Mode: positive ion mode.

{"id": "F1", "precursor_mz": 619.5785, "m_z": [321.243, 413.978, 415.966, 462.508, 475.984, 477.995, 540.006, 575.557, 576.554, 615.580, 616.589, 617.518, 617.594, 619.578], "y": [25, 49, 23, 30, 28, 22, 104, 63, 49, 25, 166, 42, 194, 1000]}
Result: Likely inorganic or metal-containing ion. Confidence 0.80. Observed at 736 s.

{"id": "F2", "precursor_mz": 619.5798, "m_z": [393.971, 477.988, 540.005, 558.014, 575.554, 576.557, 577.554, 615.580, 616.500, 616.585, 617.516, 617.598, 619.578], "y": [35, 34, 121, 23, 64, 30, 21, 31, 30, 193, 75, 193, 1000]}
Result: Likely inorganic or metal-containing ion. Confidence 0.80. Observed at 738 s.

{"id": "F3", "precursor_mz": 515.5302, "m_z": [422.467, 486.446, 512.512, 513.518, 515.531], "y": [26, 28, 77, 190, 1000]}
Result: Likely inorganic or metal-containing ion. Confidence 0.65. Observed at 738 s.

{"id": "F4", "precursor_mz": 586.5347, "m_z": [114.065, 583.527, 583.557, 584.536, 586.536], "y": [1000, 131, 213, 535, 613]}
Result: Likely inorganic or metal-containing ion. Confidence 0.65. Observed at 738 s.

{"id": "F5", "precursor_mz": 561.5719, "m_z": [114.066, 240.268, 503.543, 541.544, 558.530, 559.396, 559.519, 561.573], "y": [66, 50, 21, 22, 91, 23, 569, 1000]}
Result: Likely inorganic or metal-containing ion. Confidence 0.80. Observed at 739 s.

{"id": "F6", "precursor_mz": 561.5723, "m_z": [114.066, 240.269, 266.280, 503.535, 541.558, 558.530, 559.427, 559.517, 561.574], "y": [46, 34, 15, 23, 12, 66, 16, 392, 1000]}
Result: Likely inorganic or metal-containing ion. Confidence 0.80. Observed at 740 s.

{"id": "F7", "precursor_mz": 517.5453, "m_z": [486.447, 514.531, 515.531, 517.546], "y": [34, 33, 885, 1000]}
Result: Likely inorganic or metal-containing ion. Confidence 0.80. Observed at 741 s.

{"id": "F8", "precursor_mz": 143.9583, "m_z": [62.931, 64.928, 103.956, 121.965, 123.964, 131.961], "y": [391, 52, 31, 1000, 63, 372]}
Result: Likely inorganic or metal-containing ion. Confidence 0.80. Observed at 741 s.

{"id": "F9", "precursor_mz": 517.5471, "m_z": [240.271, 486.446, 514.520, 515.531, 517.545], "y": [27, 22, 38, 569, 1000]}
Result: Likely inorganic or metal-containing ion. Confidence 0.80. Observed at 742 s.

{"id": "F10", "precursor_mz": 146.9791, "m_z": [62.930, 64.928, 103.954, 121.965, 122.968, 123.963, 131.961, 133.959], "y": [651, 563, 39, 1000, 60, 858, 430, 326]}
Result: Likely inorganic or metal-containing ion. Confidence 0.80. Observed at 744 s.

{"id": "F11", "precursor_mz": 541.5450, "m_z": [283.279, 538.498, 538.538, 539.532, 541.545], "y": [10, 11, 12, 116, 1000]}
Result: Likely inorganic or metal-containing ion. Confidence 0.65. Observed at 744 s.

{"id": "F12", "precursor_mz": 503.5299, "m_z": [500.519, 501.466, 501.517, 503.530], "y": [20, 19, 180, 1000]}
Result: Best ion formula, uncertain: C34H67N2+. Observed at 744 s.

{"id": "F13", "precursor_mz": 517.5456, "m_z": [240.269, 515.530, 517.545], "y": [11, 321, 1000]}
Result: Likely inorganic or metal-containing ion. Confidence 0.80. Observed at 746 s.

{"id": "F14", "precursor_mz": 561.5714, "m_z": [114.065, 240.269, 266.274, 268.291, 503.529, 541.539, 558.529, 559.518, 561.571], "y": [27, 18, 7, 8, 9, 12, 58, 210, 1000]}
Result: Likely inorganic or metal-containing ion. Confidence 0.80. Observed at 746 s.

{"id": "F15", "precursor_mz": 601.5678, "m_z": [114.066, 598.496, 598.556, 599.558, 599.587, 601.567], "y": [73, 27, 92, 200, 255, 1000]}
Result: Likely inorganic or metal-containing ion. Confidence 0.65. Observed at 746 s.

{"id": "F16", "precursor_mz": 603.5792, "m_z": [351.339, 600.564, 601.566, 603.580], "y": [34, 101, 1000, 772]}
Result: Likely inorganic or metal-containing ion. Confidence 0.80. Observed at 748 s.

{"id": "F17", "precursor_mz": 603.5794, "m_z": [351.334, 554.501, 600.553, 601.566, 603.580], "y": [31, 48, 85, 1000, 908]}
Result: Likely inorganic or metal-containing ion. Confidence 0.80. Observed at 750 s.

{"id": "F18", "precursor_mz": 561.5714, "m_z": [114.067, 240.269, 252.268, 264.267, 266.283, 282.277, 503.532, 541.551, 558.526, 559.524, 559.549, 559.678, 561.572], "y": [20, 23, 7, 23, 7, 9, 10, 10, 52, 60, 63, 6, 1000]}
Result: Likely inorganic or metal-containing ion. Confidence 0.80. Observed at 754 s.

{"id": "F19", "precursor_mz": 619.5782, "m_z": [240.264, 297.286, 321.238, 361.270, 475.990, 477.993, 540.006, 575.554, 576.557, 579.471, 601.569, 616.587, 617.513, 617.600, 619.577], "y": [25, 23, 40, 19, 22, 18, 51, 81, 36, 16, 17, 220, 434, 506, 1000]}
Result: Likely inorganic or metal-containing ion. Confidence 0.80. Observed at 754 s.

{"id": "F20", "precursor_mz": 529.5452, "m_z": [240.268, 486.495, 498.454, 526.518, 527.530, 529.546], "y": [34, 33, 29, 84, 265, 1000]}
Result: Likely inorganic or metal-containing ion. Confidence 0.65. Observed at 754 s.

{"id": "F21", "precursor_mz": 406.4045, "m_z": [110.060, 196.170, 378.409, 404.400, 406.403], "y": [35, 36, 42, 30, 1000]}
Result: Best ion formula, uncertain: C27H52NO+. Confidence 0.82. Observed at 757 s.
Assigned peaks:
  378.409: C26H52N+ (loss of CO)
  110.060: C6H8NO+

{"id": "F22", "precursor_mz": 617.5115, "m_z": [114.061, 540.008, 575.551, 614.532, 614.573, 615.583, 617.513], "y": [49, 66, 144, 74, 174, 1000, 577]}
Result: Likely inorganic or metal-containing ion. Confidence 0.65. Observed at 758 s.

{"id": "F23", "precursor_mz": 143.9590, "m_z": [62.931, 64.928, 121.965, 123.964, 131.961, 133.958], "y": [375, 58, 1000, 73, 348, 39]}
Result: Likely inorganic or metal-containing ion. Confidence 0.80. Observed at 758 s.

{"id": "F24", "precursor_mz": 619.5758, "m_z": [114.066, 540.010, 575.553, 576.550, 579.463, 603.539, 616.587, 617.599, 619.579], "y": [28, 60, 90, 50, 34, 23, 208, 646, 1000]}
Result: Likely inorganic or metal-containing ion. Confidence 0.80. Observed at 759 s.

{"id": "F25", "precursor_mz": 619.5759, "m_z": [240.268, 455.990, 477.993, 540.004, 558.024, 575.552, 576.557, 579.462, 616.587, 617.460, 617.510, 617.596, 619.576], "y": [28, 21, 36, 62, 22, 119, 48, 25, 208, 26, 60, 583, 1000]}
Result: Likely inorganic or metal-containing ion. Confidence 0.80. Observed at 761 s.

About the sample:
Source given for the study: food metagenome
Instrument: maXis
Sample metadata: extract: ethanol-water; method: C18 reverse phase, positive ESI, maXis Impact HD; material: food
Dataset: GFOP - Food - Plate1-26;28
Accession: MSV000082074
